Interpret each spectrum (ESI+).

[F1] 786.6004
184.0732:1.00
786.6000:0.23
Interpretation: The ion is C44H85NO8P+. This scan alone may not settle the call. Confidence 0.97. RT 459 s. Energy setting: 23.
Peaks:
- 786.6000 = precursor
- 184.0732 = C5H15NO4P+

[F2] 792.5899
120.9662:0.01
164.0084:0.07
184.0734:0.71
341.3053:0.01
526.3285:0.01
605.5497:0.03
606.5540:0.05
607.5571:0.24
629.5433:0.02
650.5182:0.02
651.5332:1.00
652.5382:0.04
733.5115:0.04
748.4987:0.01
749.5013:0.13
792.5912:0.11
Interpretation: A weak lead: PC O-38:6, C46H82NO7P, [M+H]+. Confidence 0.57. The spectrum may be mixed. RT 460 s. Energy setting: 23.
Peaks:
- 792.5912 = precursor
- 184.0734 = C5H15NO4P+

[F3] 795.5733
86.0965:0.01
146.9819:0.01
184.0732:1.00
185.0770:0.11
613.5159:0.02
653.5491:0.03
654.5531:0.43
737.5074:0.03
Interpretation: The ion is C45H81NO8P+. Class: Glycerophospholipids. The selected precursor is its M+1 isotope peak. Confidence 0.95. The spectrum may be mixed. RT 460 s. Energy setting: 23.

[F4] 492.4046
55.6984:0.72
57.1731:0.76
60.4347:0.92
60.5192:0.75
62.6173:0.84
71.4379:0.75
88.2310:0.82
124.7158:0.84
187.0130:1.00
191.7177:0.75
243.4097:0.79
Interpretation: Ion formula probably C30H54NO4+. This scan alone may not settle the call. Much of the strong signal is not assigned to this ion. RT 461 s. Energy setting: 23.

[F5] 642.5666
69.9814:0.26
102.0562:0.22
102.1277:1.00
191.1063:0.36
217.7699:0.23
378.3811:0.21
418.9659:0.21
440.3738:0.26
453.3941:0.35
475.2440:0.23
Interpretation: The ion is C38H76NO6+. Class: Glycerolipids. This scan alone may not settle the call. Confidence 0.97. RT 461 s. Energy setting: 23.
Peaks:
- 453.3941 = C28H53O4+
- 440.3738 = C26H50NO4+
- 191.1063 = C12H15O2+

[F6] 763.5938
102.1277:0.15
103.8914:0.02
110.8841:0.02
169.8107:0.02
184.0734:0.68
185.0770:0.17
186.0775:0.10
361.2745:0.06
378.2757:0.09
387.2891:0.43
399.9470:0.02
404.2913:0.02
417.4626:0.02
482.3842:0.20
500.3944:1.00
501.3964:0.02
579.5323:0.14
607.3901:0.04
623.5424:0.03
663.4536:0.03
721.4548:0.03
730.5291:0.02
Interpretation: The ion is C41H84N2O8P+. Another ion of the same compound would help confirm this. Confidence 0.93. RT 462 s. Energy setting: 23.
Peaks:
- 482.3842 = C28H52NO5+
- 387.2891 = C25H39O3+
- 378.2757 = C19H41NO4P+
- 361.2745 = C23H37O3+
- 184.0734 = C5H15NO4P+
- 102.1277 = C6H16N+

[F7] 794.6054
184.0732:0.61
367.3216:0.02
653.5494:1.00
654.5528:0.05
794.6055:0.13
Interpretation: A weak lead: PC O-38:5, C46H84NO7P, [M+H]+. Confidence 0.50. The spectrum may be mixed. RT 462 s. Energy setting: 23.
Peaks:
- 794.6055 = precursor
- 184.0732 = C5H15NO4P+

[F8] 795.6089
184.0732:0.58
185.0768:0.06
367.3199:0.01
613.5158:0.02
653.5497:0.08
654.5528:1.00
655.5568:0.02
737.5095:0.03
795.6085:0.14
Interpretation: The ion is C46H85NO7P+. The selected precursor is its M+1 isotope peak. The spectrum may be mixed. RT 462 s. Energy setting: 23.

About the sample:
Species: Homo sapiens
Acquired on: Thermo Orbitrap Exploris 240
Study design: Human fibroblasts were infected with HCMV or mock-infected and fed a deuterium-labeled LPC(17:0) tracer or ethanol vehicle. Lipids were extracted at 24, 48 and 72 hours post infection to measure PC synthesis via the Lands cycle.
Sample metadata: strain: HFF-hTERT fibroblasts; time: 24 hours post infection; treatment: mock infection; material: cultured fibroblast cells
Title: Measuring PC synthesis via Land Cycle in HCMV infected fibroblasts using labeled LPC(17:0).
